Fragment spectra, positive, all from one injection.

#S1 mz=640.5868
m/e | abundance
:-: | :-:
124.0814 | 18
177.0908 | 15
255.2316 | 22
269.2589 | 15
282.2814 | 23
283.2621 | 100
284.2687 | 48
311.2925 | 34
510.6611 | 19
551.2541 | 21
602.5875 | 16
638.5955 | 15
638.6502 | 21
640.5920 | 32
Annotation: Best ion formula, uncertain: C39H78NO5+. It comes off at 772 s.

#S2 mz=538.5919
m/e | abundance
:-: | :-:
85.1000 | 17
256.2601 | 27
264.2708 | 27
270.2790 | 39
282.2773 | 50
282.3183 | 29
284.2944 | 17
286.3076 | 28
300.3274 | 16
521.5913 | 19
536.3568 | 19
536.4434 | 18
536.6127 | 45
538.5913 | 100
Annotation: No confident formula. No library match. It comes off at 650 s.

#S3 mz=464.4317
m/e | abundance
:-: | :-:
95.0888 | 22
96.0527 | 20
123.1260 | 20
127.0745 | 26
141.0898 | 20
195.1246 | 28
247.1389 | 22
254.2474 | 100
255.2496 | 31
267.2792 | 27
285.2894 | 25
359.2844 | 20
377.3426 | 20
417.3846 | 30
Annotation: No confident formula. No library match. It comes off at 622 s.

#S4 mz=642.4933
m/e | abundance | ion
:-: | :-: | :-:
163.0722 | 17 | 
181.0502 | 55 | C9H9O4+
191.0704 | 12 | C11H11O3+
207.0643 | 24 | 
209.0834 | 19 | C14H11NO+•
210.0840 | 10 | 
213.0775 | 13 | 
225.0776 | 16 | 
235.0594 | 23 | C12H11O5+
253.0703 | 100 | C12H13O6+
254.0751 | 17 | 
309.1333 | 29 | C16H21O6+
314.1990 | 10 | 
327.1430 | 15 | C16H23O7+
Annotation: Likely formula C36H64O8 ([M+NH4]+, ion C36H68NO8+). It comes off at 697 s.

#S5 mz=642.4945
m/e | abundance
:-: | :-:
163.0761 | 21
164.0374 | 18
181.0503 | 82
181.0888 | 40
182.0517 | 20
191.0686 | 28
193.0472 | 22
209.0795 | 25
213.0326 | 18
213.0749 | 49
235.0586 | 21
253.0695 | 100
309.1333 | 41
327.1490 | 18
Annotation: Best ion formula, uncertain: C36H68NO8+. This scan alone may not settle the call. It comes off at 700 s.

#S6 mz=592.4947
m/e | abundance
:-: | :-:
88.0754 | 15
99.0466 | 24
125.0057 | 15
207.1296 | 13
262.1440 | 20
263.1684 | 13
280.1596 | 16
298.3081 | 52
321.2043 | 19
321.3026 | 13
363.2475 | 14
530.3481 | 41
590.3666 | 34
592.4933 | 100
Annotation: Best ion formula, uncertain: C36H66NO5+. This scan alone may not settle the call. It comes off at 536 s.

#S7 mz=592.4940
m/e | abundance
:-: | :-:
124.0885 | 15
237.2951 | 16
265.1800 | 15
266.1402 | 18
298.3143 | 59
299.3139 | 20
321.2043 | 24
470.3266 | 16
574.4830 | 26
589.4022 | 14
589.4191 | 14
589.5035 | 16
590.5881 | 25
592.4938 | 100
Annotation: Best ion formula, uncertain: C36H66NO5+. This scan alone may not settle the call. Some main peaks are unassigned, so the spectrum may be mixed. It comes off at 540 s.

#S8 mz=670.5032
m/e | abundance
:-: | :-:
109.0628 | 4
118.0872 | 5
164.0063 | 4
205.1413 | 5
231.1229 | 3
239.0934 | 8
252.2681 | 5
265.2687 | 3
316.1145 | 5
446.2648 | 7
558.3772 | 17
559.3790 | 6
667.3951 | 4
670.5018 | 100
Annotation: Small ions: 118.0872 C5H12NO2+. No confident formula. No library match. It comes off at 745 s.

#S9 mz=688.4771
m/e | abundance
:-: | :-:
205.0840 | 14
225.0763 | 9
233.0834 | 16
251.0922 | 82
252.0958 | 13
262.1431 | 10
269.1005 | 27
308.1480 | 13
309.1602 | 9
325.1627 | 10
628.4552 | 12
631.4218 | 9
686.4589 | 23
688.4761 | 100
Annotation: Precursor loses C2H4O2 to 628.4552. No confident formula. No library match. It comes off at 636 s.

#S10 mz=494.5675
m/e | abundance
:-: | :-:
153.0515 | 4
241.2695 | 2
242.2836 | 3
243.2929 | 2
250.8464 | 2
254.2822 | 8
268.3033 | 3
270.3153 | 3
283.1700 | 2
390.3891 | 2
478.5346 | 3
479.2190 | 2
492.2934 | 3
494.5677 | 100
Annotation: Best ion formula, uncertain: C34H72N+. This scan alone may not settle the call. It comes off at 760 s.

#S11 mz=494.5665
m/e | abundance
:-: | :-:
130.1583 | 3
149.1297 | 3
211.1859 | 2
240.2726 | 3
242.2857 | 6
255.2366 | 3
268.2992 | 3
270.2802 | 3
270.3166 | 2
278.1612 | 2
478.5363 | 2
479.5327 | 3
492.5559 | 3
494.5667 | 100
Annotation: Best ion formula, uncertain: C34H72N+. It comes off at 729 s.

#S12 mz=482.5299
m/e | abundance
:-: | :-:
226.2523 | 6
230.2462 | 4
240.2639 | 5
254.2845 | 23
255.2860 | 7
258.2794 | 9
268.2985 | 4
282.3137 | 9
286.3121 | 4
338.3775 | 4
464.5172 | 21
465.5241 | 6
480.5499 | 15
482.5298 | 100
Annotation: Best ion formula, uncertain: C32H68NO+. The call may need more than this one scan. It comes off at 771 s.

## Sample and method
Source: Homo sapiens sputum microbiota
MS platform: maXis
Run details: treatment: sputum alone (no food); material: cystic fibrosis sputum
Project: CF Sputum vs. Food
Keywords: sputum
